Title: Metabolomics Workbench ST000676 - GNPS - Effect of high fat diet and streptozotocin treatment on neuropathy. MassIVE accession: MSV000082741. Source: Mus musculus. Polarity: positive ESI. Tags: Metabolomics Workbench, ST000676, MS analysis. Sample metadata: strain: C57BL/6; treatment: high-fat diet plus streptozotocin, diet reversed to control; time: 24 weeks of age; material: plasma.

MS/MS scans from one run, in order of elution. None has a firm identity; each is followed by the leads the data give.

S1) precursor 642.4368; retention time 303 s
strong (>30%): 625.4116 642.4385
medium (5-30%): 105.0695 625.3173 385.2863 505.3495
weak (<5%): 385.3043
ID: Best ion formula, uncertain: C38H60NO7+. Confidence 0.51.
Peak assignments: m/z 105.0695 C8H9+ | m/z 505.3495 C30H49O6+ (C8H11NO lost) | m/z 625.4116 C38H57O7+ (NH3 lost) | m/z 642.4385 C38H60NO7+ precursor
Chance of each structure for C38H56O7 [M+NH4]+: CCCCCCCCCCCCCCCC(=O)OCC(O)C1OC(c2ccc(C)cc2)OC2COC(c3ccc(C)cc3)OC21 (in silico) 0.10 | other 0.90

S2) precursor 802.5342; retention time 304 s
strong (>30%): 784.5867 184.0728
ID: Best ion formula, uncertain: C46H77NO8P+. This scan alone may not settle the call.

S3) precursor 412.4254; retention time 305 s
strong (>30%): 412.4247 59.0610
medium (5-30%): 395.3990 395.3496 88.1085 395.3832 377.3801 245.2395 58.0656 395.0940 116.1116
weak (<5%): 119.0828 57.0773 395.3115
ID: By mass alone: 59.0610 C2H7N2+, 58.0656 C3H8N+. No confident formula. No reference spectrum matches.

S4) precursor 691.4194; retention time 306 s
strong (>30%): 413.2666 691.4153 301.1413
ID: Composition C40H60NaO8+; not identified further. This scan alone may not settle the call. Confidence 0.92.

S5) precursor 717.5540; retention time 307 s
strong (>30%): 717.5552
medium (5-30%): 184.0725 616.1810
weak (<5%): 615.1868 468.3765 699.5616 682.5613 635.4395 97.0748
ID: Best ion formula, uncertain: C39H78N2O7P+. Another ion of the same compound would help confirm this.

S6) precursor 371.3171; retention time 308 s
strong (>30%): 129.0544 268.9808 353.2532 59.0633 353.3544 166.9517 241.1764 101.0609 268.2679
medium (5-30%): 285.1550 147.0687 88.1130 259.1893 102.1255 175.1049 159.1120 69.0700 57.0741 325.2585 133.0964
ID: By mass alone: 88.1130 C5H14N+, 69.0700 C5H9+. No confident formula. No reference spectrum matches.

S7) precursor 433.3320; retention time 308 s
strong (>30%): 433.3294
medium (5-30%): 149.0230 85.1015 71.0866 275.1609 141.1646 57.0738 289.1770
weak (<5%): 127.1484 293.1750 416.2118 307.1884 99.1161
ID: C27H45O4+; most likely C27H44O4 as [M+H]+. No structure assigned. Likely class: Benzene and substituted derivatives. Confidence 1.00.
Peak assignments: m/z 71.0866 C5H11+ | m/z 85.1015 C6H13+ | m/z 99.1161 C7H15+ | m/z 127.1484 C9H19+ | m/z 141.1646 C10H21+ | m/z 149.0230 C8H5O3+ | m/z 289.1770 C18H25O3+ (C9H20O lost) | m/z 293.1750 C17H25O4+ (C10H20 lost) | m/z 307.1884 C18H27O4+ (C9H18 lost) | m/z 433.3294 C27H45O4+ precursor
Chance of each structure for C27H44O4 [M+H]+: 2-O-decyl 1-O-nonyl benzene-1,2-dicarboxylate, CCCCCCCCCCOC(=O)c1ccccc1C(=O)OCCCCCCCCC 0.30 | CC(C)CCCCCCCOC(=O)c1ccccc1C(=O)OCCCCCCC(C)C 0.03 | CC(CCCOC(=O)c1ccccc1C(=O)OCCC(C)CC(C)(C)C)CC(C)(C)C (in silico) 0.03 | other 0.64

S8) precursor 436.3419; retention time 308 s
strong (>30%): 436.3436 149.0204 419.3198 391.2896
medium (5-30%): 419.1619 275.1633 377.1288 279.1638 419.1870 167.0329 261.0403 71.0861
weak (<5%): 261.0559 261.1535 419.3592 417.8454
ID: Composition C26H46NO4+; not identified further. This scan alone may not settle the call.
